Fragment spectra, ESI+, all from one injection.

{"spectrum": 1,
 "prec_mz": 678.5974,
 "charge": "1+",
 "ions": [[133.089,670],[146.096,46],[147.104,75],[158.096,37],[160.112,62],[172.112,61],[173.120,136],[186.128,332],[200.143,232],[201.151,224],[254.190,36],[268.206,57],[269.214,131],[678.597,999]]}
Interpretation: Small ions: 172.112 C12H14N+, 160.112 C11H14N+, 158.096 C11H12N+, 146.096 C10H12N+. No confident formula. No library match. RT = 7.9 min

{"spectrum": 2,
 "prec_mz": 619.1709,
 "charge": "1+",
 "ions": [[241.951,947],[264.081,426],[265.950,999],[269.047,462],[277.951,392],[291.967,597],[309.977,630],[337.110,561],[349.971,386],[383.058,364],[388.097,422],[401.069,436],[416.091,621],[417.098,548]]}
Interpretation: No confident formula. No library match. RT = 2.5 min

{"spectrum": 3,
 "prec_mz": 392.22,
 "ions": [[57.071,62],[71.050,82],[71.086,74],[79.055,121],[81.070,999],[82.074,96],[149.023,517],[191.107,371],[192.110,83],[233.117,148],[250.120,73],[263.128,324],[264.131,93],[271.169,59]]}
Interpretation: Small ions: 81.070 C6H9+, 79.055 C6H7+. No confident formula. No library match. RT = 4.6 min

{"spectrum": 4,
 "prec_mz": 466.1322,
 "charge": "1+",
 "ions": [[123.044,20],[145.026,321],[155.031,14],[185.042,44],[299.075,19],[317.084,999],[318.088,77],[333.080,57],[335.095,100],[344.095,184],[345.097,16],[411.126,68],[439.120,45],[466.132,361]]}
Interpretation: No confident formula. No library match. RT = 1.1 min

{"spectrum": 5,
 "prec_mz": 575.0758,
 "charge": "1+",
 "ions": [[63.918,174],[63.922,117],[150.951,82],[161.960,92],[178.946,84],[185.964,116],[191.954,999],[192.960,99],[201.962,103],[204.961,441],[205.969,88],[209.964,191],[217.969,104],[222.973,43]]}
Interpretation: Reads as inorganic or metal-containing ion. Estimated probability 0.80. RT = 1.1 min

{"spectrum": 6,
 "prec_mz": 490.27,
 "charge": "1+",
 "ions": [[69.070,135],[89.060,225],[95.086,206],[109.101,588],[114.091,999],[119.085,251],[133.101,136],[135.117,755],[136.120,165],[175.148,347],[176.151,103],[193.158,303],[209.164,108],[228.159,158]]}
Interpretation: Small ions: 135.117 C10H15+, 133.101 C10H13+, 119.085 C9H11+, 114.091 C6H12NO+, 109.101 C8H13+, 95.086 C7H11+, 89.060 C4H9O2+, 69.070 C5H9+. Commonly read as 89.060 (polyethylene glycol unit), though other structures fit. No confident formula. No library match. RT = 2.7 min

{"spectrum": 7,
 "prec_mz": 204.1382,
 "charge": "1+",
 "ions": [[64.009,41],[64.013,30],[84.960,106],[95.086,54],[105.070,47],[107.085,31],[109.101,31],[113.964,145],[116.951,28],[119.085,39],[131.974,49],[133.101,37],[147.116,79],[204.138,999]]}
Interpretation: Small ions: 119.085 C9H11+, 109.101 C8H13+, 107.085 C8H11+, 105.070 C8H9+, 95.086 C7H11+. No confident formula. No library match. RT = 5.6 min

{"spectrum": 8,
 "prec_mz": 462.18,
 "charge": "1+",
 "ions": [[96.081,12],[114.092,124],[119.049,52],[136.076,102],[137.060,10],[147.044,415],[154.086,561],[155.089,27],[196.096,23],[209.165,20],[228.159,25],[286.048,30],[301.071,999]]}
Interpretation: Small ions: 154.086 C8H12NO2+, 136.076 C8H10NO+, 114.092 C6H12NO+. No confident formula. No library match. RT = 2.3 min

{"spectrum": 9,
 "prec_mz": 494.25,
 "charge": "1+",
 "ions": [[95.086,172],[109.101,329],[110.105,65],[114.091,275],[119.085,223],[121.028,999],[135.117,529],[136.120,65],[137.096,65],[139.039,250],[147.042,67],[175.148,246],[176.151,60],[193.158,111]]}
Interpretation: Small ions: 139.039 C7H7O3+, 137.096 C9H13O+, 135.117 C10H15+, 121.028 C7H5O2+, 119.085 C9H11+, 114.091 C6H12NO+, 109.101 C8H13+, 95.086 C7H11+. No confident formula. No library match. RT = 3.0 min

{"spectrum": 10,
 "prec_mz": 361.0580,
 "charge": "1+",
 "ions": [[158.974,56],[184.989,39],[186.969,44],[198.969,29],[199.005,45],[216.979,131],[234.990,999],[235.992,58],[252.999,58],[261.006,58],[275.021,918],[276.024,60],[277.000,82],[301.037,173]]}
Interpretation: No confident formula. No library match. RT = 0.9 min

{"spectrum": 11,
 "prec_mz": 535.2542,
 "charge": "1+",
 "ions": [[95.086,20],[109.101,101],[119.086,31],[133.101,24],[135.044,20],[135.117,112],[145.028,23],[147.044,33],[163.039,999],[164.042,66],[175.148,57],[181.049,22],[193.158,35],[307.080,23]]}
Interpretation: Small ions: 135.117 C10H15+, 109.101 C8H13+. No confident formula. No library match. RT = 3.0 min

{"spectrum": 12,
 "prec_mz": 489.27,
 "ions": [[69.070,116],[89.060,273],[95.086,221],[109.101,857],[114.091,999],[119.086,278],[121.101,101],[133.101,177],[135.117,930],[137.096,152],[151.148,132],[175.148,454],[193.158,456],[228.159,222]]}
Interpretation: Small ions: 137.096 C9H13O+, 135.117 C10H15+, 133.101 C10H13+, 119.086 C9H11+, 114.091 C6H12NO+, 109.101 C8H13+, 95.086 C7H11+, 89.060 C4H9O2+, 69.070 C5H9+. Commonly read as 89.060 (polyethylene glycol unit), though other structures fit. No confident formula. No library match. RT = 2.7 min

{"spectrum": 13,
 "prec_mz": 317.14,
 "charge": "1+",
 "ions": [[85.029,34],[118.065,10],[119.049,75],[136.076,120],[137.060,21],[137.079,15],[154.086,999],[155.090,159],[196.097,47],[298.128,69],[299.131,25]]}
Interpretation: Small ions: 136.076 C8H10NO+. No confident formula. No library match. RT = 1.0 min

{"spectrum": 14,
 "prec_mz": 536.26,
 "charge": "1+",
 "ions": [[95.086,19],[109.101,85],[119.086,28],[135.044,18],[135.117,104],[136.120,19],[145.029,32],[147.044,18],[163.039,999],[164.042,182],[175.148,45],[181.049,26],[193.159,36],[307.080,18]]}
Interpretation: Small ions: 135.117 C10H15+, 109.101 C8H13+. No confident formula. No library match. RT = 3.0 min

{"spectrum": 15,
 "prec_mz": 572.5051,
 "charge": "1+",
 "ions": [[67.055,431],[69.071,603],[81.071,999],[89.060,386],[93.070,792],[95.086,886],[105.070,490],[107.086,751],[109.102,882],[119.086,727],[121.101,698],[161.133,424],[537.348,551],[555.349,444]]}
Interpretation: Small ions: 161.133 C12H17+, 119.086 C9H11+, 109.102 C8H13+, 107.086 C8H11+, 105.070 C8H9+, 95.086 C7H11+, 93.070 C7H9+, 89.060 C4H9O2+. Commonly read as 89.060 (polyethylene glycol unit), though other structures fit. No confident formula. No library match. RT = 8.5 min

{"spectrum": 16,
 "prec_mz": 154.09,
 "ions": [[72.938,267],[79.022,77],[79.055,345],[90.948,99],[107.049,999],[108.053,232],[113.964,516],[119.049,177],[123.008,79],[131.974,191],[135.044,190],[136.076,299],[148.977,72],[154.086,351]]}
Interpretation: No confident formula. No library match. RT = 1.1 min

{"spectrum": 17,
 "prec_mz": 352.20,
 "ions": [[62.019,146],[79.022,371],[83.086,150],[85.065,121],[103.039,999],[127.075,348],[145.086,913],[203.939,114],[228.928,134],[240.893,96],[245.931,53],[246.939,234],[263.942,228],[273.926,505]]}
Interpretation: Small ions: 145.086 C7H13O3+, 127.075 C7H11O2+, 103.039 C4H7O3+, 85.065 C5H9O+, 83.086 C6H11+. No confident formula. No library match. RT = 0.9 min

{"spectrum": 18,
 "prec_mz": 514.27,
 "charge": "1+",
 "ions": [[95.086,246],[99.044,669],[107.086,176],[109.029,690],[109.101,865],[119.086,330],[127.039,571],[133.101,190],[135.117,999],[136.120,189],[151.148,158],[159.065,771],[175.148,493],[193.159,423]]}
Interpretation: Small ions: 151.148 C11H19+, 135.117 C10H15+, 133.101 C10H13+, 127.039 C6H7O3+, 119.086 C9H11+, 109.101 C8H13+, 109.029 C6H5O2+, 107.086 C8H11+, 99.044 C5H7O2+, 95.086 C7H11+. No confident formula. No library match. RT = 3.2 min

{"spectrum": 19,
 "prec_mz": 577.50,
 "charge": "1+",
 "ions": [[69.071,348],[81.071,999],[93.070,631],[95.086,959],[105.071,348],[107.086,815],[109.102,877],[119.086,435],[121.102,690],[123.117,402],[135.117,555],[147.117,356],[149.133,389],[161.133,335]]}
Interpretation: Small ions: 161.133 C12H17+, 149.133 C11H17+, 147.117 C11H15+, 135.117 C10H15+, 123.117 C9H15+, 119.086 C9H11+, 109.102 C8H13+, 107.086 C8H11+, 95.086 C7H11+, 93.070 C7H9+. No confident formula. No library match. RT = 8.2 min

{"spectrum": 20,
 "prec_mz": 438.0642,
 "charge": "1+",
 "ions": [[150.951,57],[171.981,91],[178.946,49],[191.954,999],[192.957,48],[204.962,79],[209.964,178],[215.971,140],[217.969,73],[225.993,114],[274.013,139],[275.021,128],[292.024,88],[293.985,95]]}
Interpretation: Reads as inorganic or metal-containing ion. Estimated probability 0.65. RT = 0.9 min

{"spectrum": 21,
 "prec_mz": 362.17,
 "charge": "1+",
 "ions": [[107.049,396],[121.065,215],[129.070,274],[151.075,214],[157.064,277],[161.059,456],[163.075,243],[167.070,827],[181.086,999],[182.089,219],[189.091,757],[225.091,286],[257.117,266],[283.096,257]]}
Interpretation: Reads as calcium adduct ion (CaC12H31N2O6Na+). Estimated probability 0.65. RT = 2.1 min

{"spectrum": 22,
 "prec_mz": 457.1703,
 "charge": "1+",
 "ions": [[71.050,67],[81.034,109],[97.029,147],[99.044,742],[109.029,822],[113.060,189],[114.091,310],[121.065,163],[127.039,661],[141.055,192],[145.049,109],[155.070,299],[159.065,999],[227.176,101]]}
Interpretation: Small ions: 155.070 C8H11O3+, 141.055 C7H9O3+, 127.039 C6H7O3+, 121.065 C8H9O+, 114.091 C6H12NO+, 113.060 C6H9O2+, 109.029 C6H5O2+, 99.044 C5H7O2+, 97.029 C5H5O2+, 81.034 C5H5O+, 71.050 C4H7O+. No confident formula. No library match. RT = 1.8 min

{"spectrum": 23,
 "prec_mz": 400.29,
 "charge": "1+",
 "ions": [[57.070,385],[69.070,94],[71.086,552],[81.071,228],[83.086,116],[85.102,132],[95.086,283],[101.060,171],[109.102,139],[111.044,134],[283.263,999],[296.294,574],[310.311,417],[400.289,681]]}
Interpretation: Likely Lithocholic acid, CC(CCC(=O)O)C1CCC2C3CCC4CC(O)CCC4(C)C3CCC12C or a close isomer (C24H40O3, [M+Na]+). What was isolated is the M+1 isotope of that ion. Estimated probability 0.78. RT = 6.2 min

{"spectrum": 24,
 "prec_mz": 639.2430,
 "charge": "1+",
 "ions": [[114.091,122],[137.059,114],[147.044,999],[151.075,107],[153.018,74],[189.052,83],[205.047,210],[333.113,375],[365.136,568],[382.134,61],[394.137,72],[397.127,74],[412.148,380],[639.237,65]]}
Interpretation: Small ions: 114.091 C6H12NO+. No confident formula. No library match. RT = 2.8 min

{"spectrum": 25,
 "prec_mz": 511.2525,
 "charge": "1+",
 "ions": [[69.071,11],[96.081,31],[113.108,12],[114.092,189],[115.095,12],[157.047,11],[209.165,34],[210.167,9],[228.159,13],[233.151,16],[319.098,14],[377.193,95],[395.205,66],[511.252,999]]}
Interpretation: Small ions: 114.092 C6H12NO+, 113.108 C6H13N2+, 96.081 C6H10N+. No confident formula. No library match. RT = 2.7 min

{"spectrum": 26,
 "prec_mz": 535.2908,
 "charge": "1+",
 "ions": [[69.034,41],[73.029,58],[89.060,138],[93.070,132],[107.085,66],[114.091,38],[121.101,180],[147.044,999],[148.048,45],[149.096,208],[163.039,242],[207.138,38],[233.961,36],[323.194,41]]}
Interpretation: Small ions: 149.096 C10H13O+, 107.085 C8H11+, 93.070 C7H9+, 89.060 C4H9O2+, 73.029 C3H5O2+. No confident formula. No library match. RT = 3.1 min

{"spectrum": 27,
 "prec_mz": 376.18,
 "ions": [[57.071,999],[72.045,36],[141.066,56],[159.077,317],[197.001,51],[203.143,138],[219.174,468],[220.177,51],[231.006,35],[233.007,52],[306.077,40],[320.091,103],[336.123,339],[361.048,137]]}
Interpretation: Small ions: 159.077 C6H11N2O3+, 141.066 C6H9N2O2+. No confident formula. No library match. RT = 7.3 min

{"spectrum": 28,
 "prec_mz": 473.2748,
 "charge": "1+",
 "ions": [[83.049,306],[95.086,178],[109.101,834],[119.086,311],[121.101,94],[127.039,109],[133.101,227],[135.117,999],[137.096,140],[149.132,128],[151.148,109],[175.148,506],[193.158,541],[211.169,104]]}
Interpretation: Small ions: 151.148 C11H19+, 137.096 C9H13O+, 135.117 C10H15+, 133.101 C10H13+, 127.039 C6H7O3+, 119.086 C9H11+, 109.101 C8H13+, 95.086 C7H11+, 83.049 C5H7O+. No confident formula. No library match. RT = 3.0 min

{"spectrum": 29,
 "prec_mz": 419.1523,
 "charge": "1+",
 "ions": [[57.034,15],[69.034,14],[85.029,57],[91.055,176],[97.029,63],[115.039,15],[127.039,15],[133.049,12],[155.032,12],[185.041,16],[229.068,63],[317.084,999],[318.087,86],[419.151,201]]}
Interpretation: Small ions: 97.029 C5H5O2+, 91.055 C7H7+, 85.029 C4H5O2+. Commonly read as 91.055 (benzyl or tropylium), though other structures fit. No confident formula. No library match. RT = 1.5 min

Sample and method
Species: Euphorbiaceae
Instrument: Q-Exactive Plus
Preparation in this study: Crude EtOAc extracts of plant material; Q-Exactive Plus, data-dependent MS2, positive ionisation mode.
Material: plant crude extract
Method: Q-Exactive Plus, ddMS2, positive mode
Setting: New Caledonia
Extract: ethyl acetate
Data set: New Caledonian Euphorbiaceae part1
